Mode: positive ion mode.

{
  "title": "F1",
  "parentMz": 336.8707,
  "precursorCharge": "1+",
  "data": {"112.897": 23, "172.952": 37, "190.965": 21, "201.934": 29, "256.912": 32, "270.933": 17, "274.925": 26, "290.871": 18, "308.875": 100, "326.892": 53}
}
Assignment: Likely inorganic or metal-containing ion. RT = 22 s

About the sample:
Sample origin: Homo sapiens
Mass spectrometer: Q Exactive
Preparation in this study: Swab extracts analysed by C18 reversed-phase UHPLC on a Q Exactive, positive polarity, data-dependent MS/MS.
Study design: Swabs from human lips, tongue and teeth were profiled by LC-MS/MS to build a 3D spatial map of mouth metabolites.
Method: C18 RP-UHPLC, Q Exactive, positive mode
Material: mouth swab
Study: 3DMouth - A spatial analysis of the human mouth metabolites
Tags: Human, Swab, Mouth, Teeth
